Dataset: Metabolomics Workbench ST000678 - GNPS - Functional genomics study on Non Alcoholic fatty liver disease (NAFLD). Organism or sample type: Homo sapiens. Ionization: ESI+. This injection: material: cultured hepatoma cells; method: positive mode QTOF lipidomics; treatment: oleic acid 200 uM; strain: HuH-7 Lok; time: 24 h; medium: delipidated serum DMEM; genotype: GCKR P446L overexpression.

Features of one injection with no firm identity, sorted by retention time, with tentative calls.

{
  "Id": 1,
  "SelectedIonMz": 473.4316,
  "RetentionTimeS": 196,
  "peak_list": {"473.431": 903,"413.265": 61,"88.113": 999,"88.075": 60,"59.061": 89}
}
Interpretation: Small ions: 88.113 C5H14N+, 88.075 C4H10NO+. Candidate ion formulas, none certain: C27H57N2O4+ 0.30. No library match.

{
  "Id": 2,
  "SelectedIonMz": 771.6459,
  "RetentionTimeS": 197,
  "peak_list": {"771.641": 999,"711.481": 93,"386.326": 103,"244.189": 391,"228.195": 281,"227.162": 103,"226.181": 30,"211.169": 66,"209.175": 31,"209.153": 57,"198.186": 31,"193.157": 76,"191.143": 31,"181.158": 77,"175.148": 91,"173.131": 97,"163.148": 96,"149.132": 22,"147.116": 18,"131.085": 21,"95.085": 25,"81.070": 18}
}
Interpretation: Small ions: 163.148 C12H19+, 149.132 C11H17+, 131.085 C10H11+, 95.085 C7H11+. No formula scored well. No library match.

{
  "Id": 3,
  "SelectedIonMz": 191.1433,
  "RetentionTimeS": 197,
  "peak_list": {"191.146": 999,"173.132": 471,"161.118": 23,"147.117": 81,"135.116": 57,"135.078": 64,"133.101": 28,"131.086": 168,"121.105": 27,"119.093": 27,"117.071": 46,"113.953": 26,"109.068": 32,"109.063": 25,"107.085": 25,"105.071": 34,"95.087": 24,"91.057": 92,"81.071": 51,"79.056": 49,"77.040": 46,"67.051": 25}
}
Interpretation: Losses from the precursor: H2O to 173.132. Candidate ion formulas, none certain: C13H19O+ 0.93. Assuming C13H19O+: fragments: 173.132 C13H17+, 147.117 C11H15+, 135.116 C10H15+, 133.101 C10H13+, 131.086 C10H11+, 117.071 C9H9+, 107.085 C8H11+. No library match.

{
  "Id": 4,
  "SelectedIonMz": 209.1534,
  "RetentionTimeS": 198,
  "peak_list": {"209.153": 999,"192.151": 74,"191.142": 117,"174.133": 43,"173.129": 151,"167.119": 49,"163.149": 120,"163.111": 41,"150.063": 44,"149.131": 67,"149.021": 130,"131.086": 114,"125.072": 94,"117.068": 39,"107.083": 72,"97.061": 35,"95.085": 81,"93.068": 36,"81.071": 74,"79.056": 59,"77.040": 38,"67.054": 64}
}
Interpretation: Ion formula C13H21O2+; adduct and structure open. This ion alone may not settle the call.

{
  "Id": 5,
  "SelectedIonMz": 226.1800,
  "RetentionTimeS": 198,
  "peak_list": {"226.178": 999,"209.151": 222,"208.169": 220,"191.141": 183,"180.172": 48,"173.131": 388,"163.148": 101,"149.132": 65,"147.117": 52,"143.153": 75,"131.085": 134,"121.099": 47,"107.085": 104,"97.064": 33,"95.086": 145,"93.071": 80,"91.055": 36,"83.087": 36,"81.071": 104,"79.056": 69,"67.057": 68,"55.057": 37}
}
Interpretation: Losses from the precursor: H2O to 208.169. Small ions: 163.148 C12H19+, 149.132 C11H17+, 107.085 C8H11+, 95.086 C7H11+, 81.071 C6H9+. No formula scored well. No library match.

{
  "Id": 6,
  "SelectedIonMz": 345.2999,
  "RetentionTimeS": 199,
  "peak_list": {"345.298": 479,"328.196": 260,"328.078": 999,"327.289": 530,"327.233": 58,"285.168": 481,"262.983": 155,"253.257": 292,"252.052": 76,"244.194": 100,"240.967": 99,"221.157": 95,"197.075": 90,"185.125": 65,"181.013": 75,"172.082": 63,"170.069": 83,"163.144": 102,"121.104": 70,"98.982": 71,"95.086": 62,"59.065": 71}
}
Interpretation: Ion C20H41O4+, likely [M+H]+ of C20H40O4; structure open.

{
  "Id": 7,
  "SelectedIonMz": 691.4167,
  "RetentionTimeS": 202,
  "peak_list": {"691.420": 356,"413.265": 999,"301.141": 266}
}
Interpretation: Ion formula C40H60NaO8+; adduct and structure open. This scan alone may not settle the call.

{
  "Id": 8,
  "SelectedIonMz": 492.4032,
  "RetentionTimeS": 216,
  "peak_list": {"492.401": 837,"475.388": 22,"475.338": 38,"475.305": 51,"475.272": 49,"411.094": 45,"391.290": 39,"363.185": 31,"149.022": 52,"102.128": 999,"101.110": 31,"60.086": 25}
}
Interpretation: Small ions: 102.128 C6H16N+. Candidate ion formulas, none certain: C30H54NO4+ 0.27. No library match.

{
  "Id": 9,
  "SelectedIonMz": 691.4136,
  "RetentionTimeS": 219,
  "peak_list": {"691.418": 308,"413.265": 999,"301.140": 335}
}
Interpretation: Ion formula probably C40H60NaO8+. This scan alone may not settle the call.
Peak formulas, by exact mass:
- 301.140 C16H22NaO4+
- 413.265 C24H38NaO4+
- 691.418 C40H60NaO8+ (precursor)

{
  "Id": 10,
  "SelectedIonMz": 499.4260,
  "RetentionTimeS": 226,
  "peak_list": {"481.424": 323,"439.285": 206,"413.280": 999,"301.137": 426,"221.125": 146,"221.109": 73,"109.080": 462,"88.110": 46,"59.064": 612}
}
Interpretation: Ion formula probably C32H55N2O2+. This ion alone may not settle the call.

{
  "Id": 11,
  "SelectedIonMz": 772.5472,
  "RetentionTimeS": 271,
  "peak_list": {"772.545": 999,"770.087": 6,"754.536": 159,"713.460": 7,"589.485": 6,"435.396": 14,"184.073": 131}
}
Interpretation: Tentatively the lipid PC 34:3;O (C42H78NO9P, [M+H]+). This ion alone may not settle the call.
Peak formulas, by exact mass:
- 184.073 C5H15NO4P+
- 435.396 C25H56O3P+
- 754.536 C42H77NO8P+ (loss of H2O)
- 772.545 C42H79NO9P+ (precursor)

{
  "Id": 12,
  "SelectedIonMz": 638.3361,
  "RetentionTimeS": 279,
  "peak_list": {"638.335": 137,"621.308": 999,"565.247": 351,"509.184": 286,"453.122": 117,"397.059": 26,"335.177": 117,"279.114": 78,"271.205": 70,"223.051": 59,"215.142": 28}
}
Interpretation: Ion formula probably C33H54NO7P2+.
Possible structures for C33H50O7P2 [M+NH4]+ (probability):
- CC(C)(C)c1ccc(OP2OCC3(CO2)COP(=O)(Oc2ccc(C(C)(C)C)cc2C(C)(C)C)OC3)c(C(C)(C)C)c1 (0.39)
- not listed (0.61)
Peak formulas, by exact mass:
- 223.051 C11H12O3P+
- 271.205 C19H27O+
- 279.114 C15H20O3P+
- 453.122 C21H27O7P2+
- 509.184 C25H35O7P2+
- 565.247 C29H43O7P2+ (loss of C4H11N)
- 621.308 C33H51O7P2+ (loss of NH3)
- 638.335 C33H54NO7P2+ (precursor)

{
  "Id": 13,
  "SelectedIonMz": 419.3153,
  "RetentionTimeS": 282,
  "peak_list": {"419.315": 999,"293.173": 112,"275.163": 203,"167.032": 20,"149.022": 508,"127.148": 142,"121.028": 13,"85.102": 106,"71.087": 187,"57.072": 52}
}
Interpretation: [M+H]+ of C26H42O4; probably Diisononyl phthalate, CC(C)CCCCCCOC(=O)c1ccccc1C(=O)OCCCCCCC(C)C or a near isomer. Likely class: Benzene and substituted derivatives.
Possible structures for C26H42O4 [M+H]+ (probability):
- Diisononyl phthalate, CC(C)CCCCCCOC(=O)c1ccccc1C(=O)OCCCCCCC(C)C (0.76)
- Bis(3,5,5-trimethylhexyl) phthalate, CC(CCOC(=O)c1ccccc1C(=O)OCCC(C)CC(C)(C)C)CC(C)(C)C (0.08)
- not listed (0.16)
Peak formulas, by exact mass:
- 127.148 C9H19+
- 149.022 C8H5O3+
- 275.163 C17H23O3+
- 293.173 C17H25O4+
- 419.315 C26H43O4+ (precursor)

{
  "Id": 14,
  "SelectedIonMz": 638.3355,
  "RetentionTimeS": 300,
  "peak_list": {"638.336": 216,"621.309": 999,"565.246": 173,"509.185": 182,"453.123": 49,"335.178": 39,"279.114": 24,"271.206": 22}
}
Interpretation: Ion formula probably C33H54NO7P2+.
Possible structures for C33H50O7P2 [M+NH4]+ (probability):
- CC(C)(C)c1ccc(OP2OCC3(CO2)COP(=O)(Oc2ccc(C(C)(C)C)cc2C(C)(C)C)OC3)c(C(C)(C)C)c1 (0.39)
- not listed (0.61)
Peak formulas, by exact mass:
- 453.123 C21H27O7P2+
- 509.185 C25H35O7P2+
- 565.246 C29H43O7P2+ (loss of C4H11N)
- 621.309 C33H51O7P2+ (loss of NH3)
- 638.336 C33H54NO7P2+ (precursor)

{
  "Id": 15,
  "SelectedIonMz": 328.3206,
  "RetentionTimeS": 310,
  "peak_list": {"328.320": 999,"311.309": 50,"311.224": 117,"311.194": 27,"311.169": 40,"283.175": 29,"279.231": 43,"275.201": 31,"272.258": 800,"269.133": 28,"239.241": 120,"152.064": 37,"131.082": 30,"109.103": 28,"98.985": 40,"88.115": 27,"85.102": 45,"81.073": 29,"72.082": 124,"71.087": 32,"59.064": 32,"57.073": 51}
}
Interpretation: Ion formula probably C20H42NO2+. This scan alone may not settle the call.
Peak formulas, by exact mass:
- 85.102 C6H13+
- 272.258 C16H34NO2+ (loss of C4H8)
- 328.320 C20H42NO2+ (precursor)

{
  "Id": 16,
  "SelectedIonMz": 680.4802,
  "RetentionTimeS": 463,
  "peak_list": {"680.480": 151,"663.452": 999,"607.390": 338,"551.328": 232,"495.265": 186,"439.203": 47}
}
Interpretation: [M+NH4]+ of C42H63O4P; best candidate, uncertain: Tris(2,4-di-tert-butylphenyl)phosphate, CC(C)(C)c1ccc(OP(=O)(Oc2ccc(C(C)(C)C)cc2C(C)(C)C)Oc2ccc(C(C)(C)C)cc2C(C)(C)C)c(C(C)(C)C)c1.
Possible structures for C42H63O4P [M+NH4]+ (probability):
- Tris(2,4-di-tert-butylphenyl)phosphate, CC(C)(C)c1ccc(OP(=O)(Oc2ccc(C(C)(C)C)cc2C(C)(C)C)Oc2ccc(C(C)(C)C)cc2C(C)(C)C)c(C(C)(C)C)c1 (0.59)
- tris(3,5-ditert-butylphenyl) phosphate, CC(C)(C)c1cc(OP(=O)(Oc2cc(C(C)(C)C)cc(C(C)(C)C)c2)Oc2cc(C(C)(C)C)cc(C(C)(C)C)c2)cc(C(C)(C)C)c1 (0.04)
- not listed (0.37)
Peak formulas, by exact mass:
- 439.203 C26H32O4P+
- 495.265 C30H40O4P+
- 551.328 C34H48O4P+
- 607.390 C38H56O4P+ (loss of C4H11N)
- 663.452 C42H64O4P+ (loss of NH3)
- 680.480 C42H67NO4P+ (precursor)

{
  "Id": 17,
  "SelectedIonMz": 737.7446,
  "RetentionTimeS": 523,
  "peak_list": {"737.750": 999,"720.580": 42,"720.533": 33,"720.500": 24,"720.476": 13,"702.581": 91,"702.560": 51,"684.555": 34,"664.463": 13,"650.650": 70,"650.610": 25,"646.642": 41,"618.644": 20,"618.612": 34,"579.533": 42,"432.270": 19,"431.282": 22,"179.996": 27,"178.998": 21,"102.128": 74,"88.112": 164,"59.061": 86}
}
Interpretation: Small ions: 102.128 C6H16N+, 88.112 C5H14N+. No formula scored well. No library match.

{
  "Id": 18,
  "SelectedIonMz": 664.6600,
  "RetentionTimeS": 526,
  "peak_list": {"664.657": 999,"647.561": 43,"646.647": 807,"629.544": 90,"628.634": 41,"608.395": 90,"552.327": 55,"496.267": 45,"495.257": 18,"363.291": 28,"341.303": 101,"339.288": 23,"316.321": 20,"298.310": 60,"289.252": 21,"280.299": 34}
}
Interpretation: Tentatively the lipid Cer 43:1;O2 (C43H85NO3, [M+H]+).
Peak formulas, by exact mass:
- 280.299 C19H38N+
- 298.310 C19H40NO+
- 341.303 C21H41O3+
- 628.634 C43H82NO+ (loss of 2 H2O)
- 646.647 C43H84NO2+ (loss of H2O)
- 664.657 C43H86NO3+ (precursor)

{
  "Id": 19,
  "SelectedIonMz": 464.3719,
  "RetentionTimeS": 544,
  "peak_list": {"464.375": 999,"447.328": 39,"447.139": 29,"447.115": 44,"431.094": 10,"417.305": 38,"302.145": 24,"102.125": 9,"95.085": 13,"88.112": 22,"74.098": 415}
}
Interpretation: Ion formula probably C28H50NO4+. This scan alone may not settle the call.

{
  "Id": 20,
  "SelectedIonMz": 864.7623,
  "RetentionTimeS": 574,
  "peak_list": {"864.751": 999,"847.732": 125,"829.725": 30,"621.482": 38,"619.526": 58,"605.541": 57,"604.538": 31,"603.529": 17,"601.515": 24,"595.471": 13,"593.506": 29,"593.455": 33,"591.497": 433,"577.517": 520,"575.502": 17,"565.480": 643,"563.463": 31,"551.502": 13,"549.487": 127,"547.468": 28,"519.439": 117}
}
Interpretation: Ion formula probably C53H102NO7+.
Peak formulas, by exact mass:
- 519.439 C33H59O4+
- 547.468 C35H63O4+
- 549.487 C35H65O4+
- 563.463 C35H63O5+
- 565.480 C35H65O5+
- 577.517 C37H69O4+
- 591.497 C37H67O5+
- 619.526 C39H71O5+
- 829.725 C53H97O6+ (loss of H2O + NH3)
- 847.732 C53H99O7+ (loss of NH3)

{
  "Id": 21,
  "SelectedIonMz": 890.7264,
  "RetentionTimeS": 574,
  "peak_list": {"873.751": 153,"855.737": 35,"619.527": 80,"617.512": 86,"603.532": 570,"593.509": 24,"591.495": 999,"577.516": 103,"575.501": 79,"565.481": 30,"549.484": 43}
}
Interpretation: Ion C57H96NO6+, likely [M+NH4]+ of C57H92O6; structure open.
Peak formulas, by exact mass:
- 549.484 C35H65O4+
- 575.501 C37H67O4+
- 577.516 C37H69O4+
- 591.495 C37H67O5+
- 603.532 C39H71O4+
- 617.512 C39H69O5+
- 619.527 C39H71O5+

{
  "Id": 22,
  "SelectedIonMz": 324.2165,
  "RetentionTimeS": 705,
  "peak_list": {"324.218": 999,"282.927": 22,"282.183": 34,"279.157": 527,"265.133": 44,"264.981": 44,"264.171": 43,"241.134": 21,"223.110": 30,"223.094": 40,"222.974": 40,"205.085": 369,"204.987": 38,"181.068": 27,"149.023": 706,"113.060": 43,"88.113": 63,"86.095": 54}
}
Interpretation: Ion formula C18H30NO4+; adduct and structure open. This scan alone may not settle the call.
Peak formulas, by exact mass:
- 86.095 C5H12N+
- 113.060 C6H9O2+
- 149.023 C8H5O3+
- 279.157 C16H23O4+ (loss of C2H7N)
- 324.218 C18H30NO4+ (precursor)
